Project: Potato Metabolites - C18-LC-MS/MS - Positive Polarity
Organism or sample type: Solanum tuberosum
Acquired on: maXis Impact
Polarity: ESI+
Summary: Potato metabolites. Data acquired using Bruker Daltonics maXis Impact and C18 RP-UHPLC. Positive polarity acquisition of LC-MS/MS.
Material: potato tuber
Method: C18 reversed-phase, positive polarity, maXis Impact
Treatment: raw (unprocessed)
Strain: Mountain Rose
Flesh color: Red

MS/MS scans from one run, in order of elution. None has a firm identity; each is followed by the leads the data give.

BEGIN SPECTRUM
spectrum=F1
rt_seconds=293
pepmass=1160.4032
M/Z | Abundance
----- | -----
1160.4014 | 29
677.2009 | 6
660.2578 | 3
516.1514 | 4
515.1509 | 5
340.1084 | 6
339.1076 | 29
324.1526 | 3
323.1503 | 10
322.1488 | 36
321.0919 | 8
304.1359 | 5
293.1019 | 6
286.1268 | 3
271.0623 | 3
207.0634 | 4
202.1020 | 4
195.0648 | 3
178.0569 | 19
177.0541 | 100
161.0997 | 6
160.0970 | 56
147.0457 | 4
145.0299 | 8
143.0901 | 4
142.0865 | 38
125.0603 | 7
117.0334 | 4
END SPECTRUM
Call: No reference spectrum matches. No formula scored well. Small ions: 142.0865 C7H12NO2+, 125.0603 C7H9O2+.

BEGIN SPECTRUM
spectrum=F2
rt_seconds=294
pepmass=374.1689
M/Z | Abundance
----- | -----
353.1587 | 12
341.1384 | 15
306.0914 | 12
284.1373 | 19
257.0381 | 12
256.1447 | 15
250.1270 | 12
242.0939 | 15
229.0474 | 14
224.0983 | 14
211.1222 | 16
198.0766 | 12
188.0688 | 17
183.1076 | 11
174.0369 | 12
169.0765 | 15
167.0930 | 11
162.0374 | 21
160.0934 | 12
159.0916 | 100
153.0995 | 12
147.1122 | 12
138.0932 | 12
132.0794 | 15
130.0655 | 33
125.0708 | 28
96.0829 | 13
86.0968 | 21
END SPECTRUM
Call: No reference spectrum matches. No formula scored well. Small ions: 159.0916 C10H11N2+, 147.1122 C6H15N2O2+, 130.0655 C9H8N+, 86.0968 C5H12N+.

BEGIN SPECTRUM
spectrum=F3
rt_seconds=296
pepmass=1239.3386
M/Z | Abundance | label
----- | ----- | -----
1078.2867 | 12 | C50H55NaO25+•
1077.2833 | 17 | C50H54NaO25+ (C6H10O5 lost)
1048.2845 | 8 | 
887.2544 | 12 | 
785.1877 | 18 | 
725.2043 | 24 | 
624.1460 | 28 | 
623.1380 | 39 | 
594.1417 | 10 | 
593.1164 | 10 | 
433.1102 | 33 | C19H22NaO10+
415.0797 | 11 | 
311.0596 | 17 | 
294.1014 | 16 | 
293.1003 | 100 | 
293.0477 | 8 | C8H14NaO10+
272.0631 | 16 | 
271.0584 | 66 | C13H12NaO5+
270.0527 | 20 | C15H10O5+•
269.0466 | 17 | C6H14NaO10+
257.0775 | 8 | C13H14NaO4+
213.0850 | 9 | 
187.0749 | 9 | C12H11O2+
173.0611 | 10 | 
165.0571 | 8 | 
148.0490 | 9 | 
147.0447 | 78 | C9H7O2+
103.0557 | 10 | 
END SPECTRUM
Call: Ion formula probably C56H64NaO30+. (p = 0.52)

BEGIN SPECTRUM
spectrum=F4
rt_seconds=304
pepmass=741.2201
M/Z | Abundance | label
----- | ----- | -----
695.4169 | 5 | 
685.9015 | 5 | 
623.0245 | 7 | 
579.1588 | 8 | C23H31O17+ (C10H10O2 lost)
557.1036 | 16 | 
555.7740 | 6 | 
541.1218 | 5 | C23H25O15+
526.2976 | 5 | 
515.3167 | 6 | 
490.5837 | 6 | 
433.1072 | 19 | 
335.1505 | 5 | C18H23O6+
302.1372 | 7 | 
293.0988 | 10 | 
272.0625 | 19 | 
271.0603 | 100 | C15H11O5+
216.1027 | 5 | 
201.1256 | 5 | 
195.0893 | 6 | 
177.0475 | 6 | 
169.0702 | 7 | C5H13O6+
147.0428 | 29 | 
111.0802 | 5 | C7H11O+
107.0499 | 5 | C7H7O+
97.0795 | 5 | 
87.0575 | 6 | 
86.1047 | 7 | 
83.0511 | 5 | 
END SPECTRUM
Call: Likely formula C33H40O19 ([M+H]+, ion C33H41O19+). (p = 0.72)

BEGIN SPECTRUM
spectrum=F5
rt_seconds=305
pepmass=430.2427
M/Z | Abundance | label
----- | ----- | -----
430.2413 | 6 | C21H36NO8+ precursor
343.0869 | 2 | 
271.0674 | 2 | 
267.1245 | 4 | 
242.1369 | 10 | 
218.1246 | 3 | 
217.1272 | 7 | 
216.1218 | 100 | C10H18NO4+
176.0919 | 5 | C7H14NO4+
171.1110 | 2 | 
169.0728 | 3 | 
160.0680 | 6 | 
159.0656 | 25 | C7H11O4+
146.0601 | 2 | 
145.1065 | 3 | 
137.0726 | 2 | 
127.0840 | 2 | 
123.1177 | 19 | C9H15+
115.0387 | 17 | C5H7O3+
110.0725 | 4 | 
103.0982 | 2 | 
102.1073 | 3 | 
102.0909 | 6 | C5H12NO+
99.0441 | 14 | C5H7O2+
98.0615 | 2 | 
87.0464 | 3 | 
84.0814 | 2 | 
81.0703 | 6 | C6H9+
END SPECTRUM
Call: [M+H]+ of C21H35NO8, probably COC(=O)CCC(=O)OCCN1C(C)(C)CC(OC(=O)CCC(=O)OC)CC1(C)C. (p = 0.76).
Chance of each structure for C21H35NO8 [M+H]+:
  0.76 COC(=O)CCC(=O)OCCN1C(C)(C)CC(OC(=O)CCC(=O)OC)CC1(C)C
  0.24 something else

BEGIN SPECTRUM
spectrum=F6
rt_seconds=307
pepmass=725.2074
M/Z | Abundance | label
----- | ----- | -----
636.1942 | 5 | 
624.0309 | 7 | 
623.0677 | 12 | 
623.0252 | 7 | 
622.0274 | 31 | 
612.2507 | 5 | 
401.0851 | 6 | C20H17O9+
398.3010 | 6 | 
387.0015 | 5 | 
349.1570 | 5 | C26H21O+
344.1482 | 5 | 
337.0697 | 6 | C19H13O6+
278.0703 | 6 | 
273.0594 | 7 | C11H13O8+
272.0628 | 23 | 
271.0598 | 100 | C15H11O5+
260.0596 | 6 | 
258.1457 | 8 | 
237.1134 | 5 | C13H17O4+
230.0980 | 6 | 
195.1587 | 7 | 
183.0421 | 5 | 
148.0473 | 8 | 
147.0434 | 6 | C9H7O2+
125.0813 | 6 | 
104.0702 | 13 | 
91.0539 | 5 | C7H7+
84.0798 | 7 | 
END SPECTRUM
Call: Ion formula probably C36H37O16+. (p = 0.84).
Chance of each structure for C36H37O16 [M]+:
  0.21 Pelargonidin 3-(4'''-p-coumarylrutinoside), CC1OC(OCC2OC(Oc3cc4c(O)cc(O)cc4[o+]c3-c3ccc(O)cc3)C(O)C(O)C2O)C(O)C(O)C1OC(=O)C=Cc1ccc(O)cc1
  0.79 something else

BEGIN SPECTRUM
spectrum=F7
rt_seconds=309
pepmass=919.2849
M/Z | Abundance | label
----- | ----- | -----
917.2637 | 5 | 
757.2219 | 4 | 
756.2156 | 5 | 
755.2179 | 12 | C37H39O17+ (C6H12O5 lost)
725.2042 | 4 | C36H37O16+ (C7H14O6 lost)
463.1208 | 3 | 
434.1153 | 5 | 
433.1115 | 16 | C21H21O10+
303.0870 | 5 | C16H15O6+
302.0722 | 4 | 
301.0693 | 15 | C16H13O6+
294.1020 | 5 | 
293.1002 | 34 | 
289.0686 | 14 | 
273.0675 | 3 | 
272.0616 | 21 | 
271.0594 | 100 | C15H11O5+
257.0814 | 4 | C15H13O4+
193.0475 | 3 | 
177.0544 | 3 | 
151.0405 | 4 | 
148.0487 | 3 | 
147.0441 | 33 | C9H7O2+
145.0572 | 3 | 
121.0286 | 10 | C7H5O2+
120.0800 | 3 | 
119.0471 | 3 | 
111.0440 | 4 | 
END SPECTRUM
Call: Likely formula C43H50O22 ([M+H]+, ion C43H51O22+). (p = 0.81)

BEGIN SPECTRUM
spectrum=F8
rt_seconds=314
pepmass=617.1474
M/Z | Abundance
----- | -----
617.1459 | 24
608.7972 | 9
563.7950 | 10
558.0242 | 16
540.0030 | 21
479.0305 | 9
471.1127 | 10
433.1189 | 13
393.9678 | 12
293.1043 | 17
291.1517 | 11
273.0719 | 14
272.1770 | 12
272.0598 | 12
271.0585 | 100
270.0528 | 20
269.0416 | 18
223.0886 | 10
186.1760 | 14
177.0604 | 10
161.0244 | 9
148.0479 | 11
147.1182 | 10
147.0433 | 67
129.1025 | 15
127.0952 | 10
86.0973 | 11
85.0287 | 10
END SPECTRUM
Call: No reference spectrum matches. No formula scored well. Small ions: 129.1025 C6H13N2O+, 86.0973 C5H12N+, 85.0287 C4H5O2+.
